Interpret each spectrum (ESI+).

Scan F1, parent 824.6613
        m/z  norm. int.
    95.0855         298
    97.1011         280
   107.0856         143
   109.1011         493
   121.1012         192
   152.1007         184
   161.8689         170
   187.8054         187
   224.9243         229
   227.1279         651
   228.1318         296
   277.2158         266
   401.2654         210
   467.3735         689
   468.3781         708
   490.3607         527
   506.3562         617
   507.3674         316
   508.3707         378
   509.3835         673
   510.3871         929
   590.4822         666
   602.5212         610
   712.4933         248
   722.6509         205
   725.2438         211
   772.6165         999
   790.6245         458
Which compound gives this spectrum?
Best ion formula, uncertain: C48H90NO9+. A better scan would help confirm this. RT 6.3 min. Energy setting: 35.

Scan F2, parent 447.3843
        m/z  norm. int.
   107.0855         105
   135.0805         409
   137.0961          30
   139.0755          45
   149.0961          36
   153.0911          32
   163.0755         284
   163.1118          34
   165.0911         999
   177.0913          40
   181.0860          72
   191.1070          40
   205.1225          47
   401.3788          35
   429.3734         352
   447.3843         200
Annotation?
Tentatively Tocopherylquinone, CC1=C(C)C(=O)C(CCC(C)(O)CCCC(C)CCCC(C)CCCC(C)C)=C(C)C1=O or a related isomer (C29H50O3, [M+H]+). (p = 0.51). RT 6.3 min. Energy setting: 35.
Annotated peaks: 447.3843 C29H51O3+ (precursor); 429.3734 C29H49O2+ (H2O lost); 205.1225 C13H17O2+; 181.0860 C10H13O3+; 165.0911 C10H13O2+; 163.0755 C10H11O2+; 139.0755 C8H11O2+; 135.0805 C9H11O+; 107.0855 C8H11+
Structure candidates for C29H50O3 [M+H]+, most likely first: Tocopherylquinone, CC1=C(C)C(=O)C(CCC(C)(O)CCCC(C)CCCC(C)CCCC(C)C)=C(C)C1=O: 51%; CC1=C(C)C(=O)C2(CCC(C)CCCC(C)CCCC(C)CCCC(C)C)OC2(C)C1=O: 6%; CC1=C(C)C2=C(CCC(C)(CCCC(C)CCCC(C)CCCC(C)C)O2)C(C)(O)C1=O: 6%; Cc1c(O)c(C)c2c(c1CO)OC(C)(CCCC(C)CCCC(C)CCCC(C)C)CC2: 5%; CC1=C(C)C(C)(O)C(=O)C2=C1OC(C)(CCCC(C)CCCC(C)CCCC(C)C)CC2: 4%; something else: 28%

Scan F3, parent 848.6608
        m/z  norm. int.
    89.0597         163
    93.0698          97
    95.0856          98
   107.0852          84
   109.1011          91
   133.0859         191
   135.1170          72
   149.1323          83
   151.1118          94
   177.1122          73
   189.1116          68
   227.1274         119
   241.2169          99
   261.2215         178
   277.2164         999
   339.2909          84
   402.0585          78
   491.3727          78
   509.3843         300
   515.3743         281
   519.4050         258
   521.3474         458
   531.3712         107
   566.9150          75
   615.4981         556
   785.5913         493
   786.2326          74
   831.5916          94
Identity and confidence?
Best ion formula, uncertain: C50H90NO9+. RT 6.3 min. Energy setting: 35.
Annotated peaks: 785.5913 C48H81O8+ (C2H9NO lost); 615.4981 C39H67O5+; 521.3474 C30H49O7+; 519.4050 C32H55O5+; 515.3743 C32H51O5+; 509.3843 C30H53O6+; 491.3727 C30H51O5+; 277.2164 C18H29O2+; 261.2215 C18H29O+; 241.2169 C15H29O2+; 227.1274 C12H19O4+; 189.1116 C9H17O4+; 151.1118 C10H15O+; 149.1323 C11H17+; 135.1170 C10H15+; 109.1011 C8H13+; 107.0852 C8H11+; 95.0856 C7H11+; 93.0698 C7H9+

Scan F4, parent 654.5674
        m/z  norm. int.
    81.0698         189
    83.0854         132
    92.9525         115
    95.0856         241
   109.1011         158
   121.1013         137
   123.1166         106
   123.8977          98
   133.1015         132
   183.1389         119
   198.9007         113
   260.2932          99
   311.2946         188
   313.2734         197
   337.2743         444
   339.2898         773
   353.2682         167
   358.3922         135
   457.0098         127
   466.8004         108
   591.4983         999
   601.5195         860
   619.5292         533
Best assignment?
C39H76NO6+; most likely C39H72O6 as [M+NH4]+. No structure assigned. (p = 0.94). RT 6.3 min. Energy setting: 35.
Annotated peaks: 619.5292 C39H71O5+ (H2O + NH3 lost); 601.5195 C39H69O4+ (2 H2O + NH3 lost); 591.4983 C37H67O5+ (C2H9NO lost); 353.2682 C21H37O4+; 339.2898 C21H39O3+; 337.2743 C21H37O3+; 313.2734 C19H37O3+; 311.2946 C20H39O2+; 133.1015 C10H13+; 123.1166 C9H15+; 121.1013 C9H13+; 109.1011 C8H13+; 95.0856 C7H11+; 83.0854 C6H11+; 81.0698 C6H9+

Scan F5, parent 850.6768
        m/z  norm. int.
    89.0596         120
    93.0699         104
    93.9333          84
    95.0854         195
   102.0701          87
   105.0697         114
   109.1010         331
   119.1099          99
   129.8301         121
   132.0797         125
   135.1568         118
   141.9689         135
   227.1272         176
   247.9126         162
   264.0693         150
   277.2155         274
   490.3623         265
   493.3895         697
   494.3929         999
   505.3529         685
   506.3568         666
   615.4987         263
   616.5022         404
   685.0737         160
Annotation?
Low-mass fragments fit 109.1010 C8H13+, 105.0697 C8H9+, 95.0854 C7H11+, 93.0699 C7H9+, 89.0596 C4H9O2+. No confident formula. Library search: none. RT 6.3 min. Energy setting: 35.

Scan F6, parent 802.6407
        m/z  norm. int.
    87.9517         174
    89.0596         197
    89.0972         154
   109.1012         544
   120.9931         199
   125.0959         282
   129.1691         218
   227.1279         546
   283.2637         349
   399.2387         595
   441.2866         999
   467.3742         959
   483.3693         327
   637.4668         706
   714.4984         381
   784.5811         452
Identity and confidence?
Low-mass fragments fit 125.0959 C8H13O+, 109.1012 C8H13+, 89.0596 C4H9O2+. No confident formula. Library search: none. RT 6.3 min. Energy setting: 35.

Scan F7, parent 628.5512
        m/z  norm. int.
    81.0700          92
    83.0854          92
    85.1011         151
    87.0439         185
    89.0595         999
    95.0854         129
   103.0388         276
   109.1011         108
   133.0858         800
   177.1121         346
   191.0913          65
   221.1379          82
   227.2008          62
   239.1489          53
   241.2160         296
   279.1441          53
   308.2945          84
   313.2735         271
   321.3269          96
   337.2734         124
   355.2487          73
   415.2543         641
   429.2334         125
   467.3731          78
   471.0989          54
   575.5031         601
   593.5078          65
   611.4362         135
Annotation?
Best ion formula, uncertain: C37H74NO6+. The spectrum may be mixed. RT 6.3 min. Energy setting: 35.
Annotated peaks: 575.5031 C37H67O4+ (2 H2O + NH3 lost); 337.2734 C21H37O3+; 313.2735 C19H37O3+; 308.2945 C20H38NO+; 241.2160 C15H29O2+; 239.1489 C10H23O6+; 227.2008 C14H27O2+; 191.0913 C8H15O5+; 109.1011 C8H13+; 103.0388 C4H7O3+; 95.0854 C7H11+; 87.0439 C4H7O2+; 85.1011 C6H13+; 83.0854 C6H11+; 81.0700 C6H9+

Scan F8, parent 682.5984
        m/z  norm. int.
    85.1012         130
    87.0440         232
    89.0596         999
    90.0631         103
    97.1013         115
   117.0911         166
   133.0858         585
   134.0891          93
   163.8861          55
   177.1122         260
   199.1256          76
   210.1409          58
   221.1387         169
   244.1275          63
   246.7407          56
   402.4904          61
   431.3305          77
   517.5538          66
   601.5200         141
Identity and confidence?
Best ion formula, uncertain: C41H80NO6+. (p = 0.61) The spectrum may be mixed. RT 6.3 min. Energy setting: 35.
Annotated peaks: 601.5200 C39H69O4+ (C2H11NO2 lost); 117.0911 C6H13O2+; 97.1013 C7H13+; 87.0440 C4H7O2+; 85.1012 C6H13+

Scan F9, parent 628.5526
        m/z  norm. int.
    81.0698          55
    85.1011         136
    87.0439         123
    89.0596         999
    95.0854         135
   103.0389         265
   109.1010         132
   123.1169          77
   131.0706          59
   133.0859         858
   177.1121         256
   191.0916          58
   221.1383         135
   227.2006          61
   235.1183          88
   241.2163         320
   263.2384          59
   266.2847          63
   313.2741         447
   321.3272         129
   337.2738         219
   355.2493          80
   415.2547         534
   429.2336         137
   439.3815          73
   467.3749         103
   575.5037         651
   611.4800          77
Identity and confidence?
Best ion formula, uncertain: C37H74NO6+. The spectrum may be mixed. RT 6.3 min. Energy setting: 35.
Annotated peaks: 575.5037 C37H67O4+ (2 H2O + NH3 lost); 337.2738 C21H37O3+; 313.2741 C19H37O3+; 266.2847 C18H36N+; 241.2163 C15H29O2+; 235.1183 C10H19O6+; 227.2006 C14H27O2+; 191.0916 C8H15O5+; 131.0706 C6H11O3+; 123.1169 C9H15+; 109.1010 C8H13+; 103.0389 C4H7O3+; 95.0854 C7H11+; 87.0439 C4H7O2+; 85.1011 C6H13+; 81.0698 C6H9+

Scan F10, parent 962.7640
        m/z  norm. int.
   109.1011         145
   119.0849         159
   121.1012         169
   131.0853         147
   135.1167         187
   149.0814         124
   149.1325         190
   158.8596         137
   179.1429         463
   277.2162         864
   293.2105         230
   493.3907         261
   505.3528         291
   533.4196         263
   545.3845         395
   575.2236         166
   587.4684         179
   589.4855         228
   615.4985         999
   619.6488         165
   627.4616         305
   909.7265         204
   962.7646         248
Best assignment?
Best ion formula, uncertain: C57H104NO10+. (p = 0.53). RT 6.3 min. Energy setting: 35.
Annotated peaks: 962.7646 C57H104NO10+ (precursor); 909.7265 C53H99NO10+•; 615.4985 C39H67O5+; 587.4684 C37H63O5+; 545.3845 C33H53O6+; 533.4196 C33H57O5+; 505.3528 C30H49O6+; 493.3907 C33H51NO2+•; 293.2105 C18H29O3+; 277.2162 C18H29O2+; 179.1429 C12H19O+; 149.1325 C11H17+; 149.0814 C6H13O4+; 135.1167 C10H15+; 131.0853 C10H11+; 121.1012 C9H13+; 119.0849 C9H11+; 109.1011 C8H13+

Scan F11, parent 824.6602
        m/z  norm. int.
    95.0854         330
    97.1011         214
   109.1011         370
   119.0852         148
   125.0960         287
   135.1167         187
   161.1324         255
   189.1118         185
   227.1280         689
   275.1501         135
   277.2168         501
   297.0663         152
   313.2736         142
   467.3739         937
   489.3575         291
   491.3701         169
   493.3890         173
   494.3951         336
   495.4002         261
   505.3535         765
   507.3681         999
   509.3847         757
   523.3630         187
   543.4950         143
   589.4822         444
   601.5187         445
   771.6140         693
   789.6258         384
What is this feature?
Best ion formula, uncertain: C48H90NO9+. RT 6.3 min. Energy setting: 35.
Annotated peaks: 789.6258 C48H85O8+ (H2O + NH3 lost); 771.6140 C48H83O7+ (2 H2O + NH3 lost); 601.5187 C39H69O4+; 589.4822 C37H65O5+; 523.3630 C30H51O7+; 509.3847 C30H53O6+; 507.3681 C30H51O6+; 494.3951 C30H54O5+•; 493.3890 C30H53O5+; 467.3739 C28H51O5+; 313.2736 C19H37O3+; 277.2168 C18H29O2+; 227.1280 C12H19O4+; 189.1118 C9H17O4+; 161.1324 C12H17+; 135.1167 C10H15+; 125.0960 C8H13O+; 119.0852 C9H11+; 109.1011 C8H13+; 97.1011 C7H13+; 95.0854 C7H11+

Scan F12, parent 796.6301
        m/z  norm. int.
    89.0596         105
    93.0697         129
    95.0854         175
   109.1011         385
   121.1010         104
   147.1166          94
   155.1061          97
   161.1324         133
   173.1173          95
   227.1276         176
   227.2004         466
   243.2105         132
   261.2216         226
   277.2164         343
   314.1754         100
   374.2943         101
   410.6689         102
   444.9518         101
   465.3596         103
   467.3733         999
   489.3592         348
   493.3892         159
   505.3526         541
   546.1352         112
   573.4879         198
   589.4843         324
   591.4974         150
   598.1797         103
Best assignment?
Best ion formula, uncertain: C46H86NO9+. RT 6.3 min. Energy setting: 35.
Annotated peaks: 591.4974 C37H67O5+; 589.4843 C37H65O5+; 573.4879 C37H65O4+; 493.3892 C30H53O5+; 467.3733 C28H51O5+; 314.1754 C19H24NO3+; 277.2164 C18H29O2+; 261.2216 C18H29O+; 243.2105 C18H27+; 227.2004 C14H27O2+; 227.1276 C12H19O4+; 173.1173 C9H17O3+; 161.1324 C12H17+; 155.1061 C9H15O2+; 147.1166 C11H15+; 121.1010 C9H13+; 109.1011 C8H13+; 95.0854 C7H11+; 93.0697 C7H9+

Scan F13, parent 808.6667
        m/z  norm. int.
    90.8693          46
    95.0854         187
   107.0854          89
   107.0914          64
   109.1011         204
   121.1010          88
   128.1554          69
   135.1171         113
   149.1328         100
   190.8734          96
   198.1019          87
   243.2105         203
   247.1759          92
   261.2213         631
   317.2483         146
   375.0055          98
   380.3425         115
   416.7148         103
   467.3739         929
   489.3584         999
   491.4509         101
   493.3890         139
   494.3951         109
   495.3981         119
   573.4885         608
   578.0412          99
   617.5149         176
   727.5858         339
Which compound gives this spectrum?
Low-mass fragments fit 149.1328 C11H17+, 135.1171 C10H15+, 121.1010 C9H13+, 109.1011 C8H13+, 107.0854 C8H11+, 95.0854 C7H11+. No confident formula. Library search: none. RT 6.3 min. Energy setting: 35.

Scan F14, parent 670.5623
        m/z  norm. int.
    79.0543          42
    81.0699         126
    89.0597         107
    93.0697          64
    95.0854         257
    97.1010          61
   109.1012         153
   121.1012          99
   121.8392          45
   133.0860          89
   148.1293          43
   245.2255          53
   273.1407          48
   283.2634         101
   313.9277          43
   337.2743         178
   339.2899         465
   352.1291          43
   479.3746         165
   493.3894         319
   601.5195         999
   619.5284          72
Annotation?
Composition C39H76NO7+; not identified further. RT 6.3 min. Energy setting: 35.

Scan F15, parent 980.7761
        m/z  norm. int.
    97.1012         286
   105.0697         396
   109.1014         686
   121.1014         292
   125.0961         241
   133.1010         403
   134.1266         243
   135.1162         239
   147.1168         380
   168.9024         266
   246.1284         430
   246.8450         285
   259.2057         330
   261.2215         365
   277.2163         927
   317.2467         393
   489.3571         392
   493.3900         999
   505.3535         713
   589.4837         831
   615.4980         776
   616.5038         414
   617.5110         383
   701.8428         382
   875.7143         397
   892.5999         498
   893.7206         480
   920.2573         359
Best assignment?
Low-mass fragments fit 147.1168 C11H15+, 135.1162 C10H15+, 133.1010 C10H13+, 125.0961 C8H13O+, 121.1014 C9H13+, 109.1014 C8H13+, 105.0697 C8H9+, 97.1012 C7H13+. No confident formula. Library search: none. RT 6.3 min. Energy setting: 35.

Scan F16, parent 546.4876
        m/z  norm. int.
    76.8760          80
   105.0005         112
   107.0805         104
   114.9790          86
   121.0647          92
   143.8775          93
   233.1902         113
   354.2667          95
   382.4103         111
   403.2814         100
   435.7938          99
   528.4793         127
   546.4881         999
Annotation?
Best ion formula, uncertain: C35H64NO3+. A better scan would help confirm this. RT 6.3 min. Energy setting: 35.

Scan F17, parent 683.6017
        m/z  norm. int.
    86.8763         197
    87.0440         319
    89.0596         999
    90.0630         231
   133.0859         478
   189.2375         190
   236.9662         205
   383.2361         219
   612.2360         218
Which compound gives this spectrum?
Best ion formula, uncertain: C41H80NO6+. The selected precursor is its M+1 isotope peak. (p = 0.81) The spectrum may be mixed. RT 6.3 min. Energy setting: 35.

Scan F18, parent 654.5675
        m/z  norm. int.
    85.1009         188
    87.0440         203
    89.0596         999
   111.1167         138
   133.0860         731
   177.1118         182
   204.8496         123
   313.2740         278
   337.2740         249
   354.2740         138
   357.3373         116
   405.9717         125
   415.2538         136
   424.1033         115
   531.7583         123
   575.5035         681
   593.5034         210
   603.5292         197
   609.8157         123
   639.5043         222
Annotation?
Composition C39H76NO6+; not identified further. A better scan would help confirm this. (p = 0.97). RT 6.3 min. Energy setting: 35.
Annotated peaks: 593.5034 C36H67NO5+•; 575.5035 C37H67O4+ (C2H9NO2 lost); 357.3373 C22H45O3+; 337.2740 C21H37O3+; 313.2740 C19H37O3+; 111.1167 C8H15+; 87.0440 C4H7O2+; 85.1009 C6H13+

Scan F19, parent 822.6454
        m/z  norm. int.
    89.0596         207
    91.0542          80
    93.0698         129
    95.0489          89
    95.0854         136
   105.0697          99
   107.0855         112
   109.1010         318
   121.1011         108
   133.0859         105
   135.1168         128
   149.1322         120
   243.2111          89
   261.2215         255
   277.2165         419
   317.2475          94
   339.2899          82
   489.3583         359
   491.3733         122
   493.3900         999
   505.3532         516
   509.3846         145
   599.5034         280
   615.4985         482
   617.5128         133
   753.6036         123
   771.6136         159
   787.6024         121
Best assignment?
Best ion formula, uncertain: C48H88NO9+. RT 6.3 min. Energy setting: 35.
Annotated peaks: 617.5128 C39H69O5+; 615.4985 C39H67O5+; 599.5034 C39H67O4+; 509.3846 C30H53O6+; 505.3532 C30H49O6+; 493.3900 C30H53O5+; 491.3733 C30H51O5+; 489.3583 C30H49O5+; 339.2899 C21H39O3+; 317.2475 C21H33O2+; 277.2165 C18H29O2+; 261.2215 C18H29O+; 243.2111 C18H27+; 149.1322 C11H17+; 135.1168 C10H15+; 121.1011 C9H13+; 109.1010 C8H13+; 107.0855 C8H11+; 105.0697 C8H9+; 95.0854 C7H11+; 95.0489 C6H7O+; 93.0698 C7H9+; 91.0542 C7H7+

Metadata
Sample origin: Homo sapiens
Instrument: Obitrap ID-X Tribrid
Run details: method: reversed-phase C18, positive ESI, lipidomics; time: 2-10 days (fresh, pre-placement); material: tibial bone; decomposition stage: Fresh; clinical group: deceased body donor
Project: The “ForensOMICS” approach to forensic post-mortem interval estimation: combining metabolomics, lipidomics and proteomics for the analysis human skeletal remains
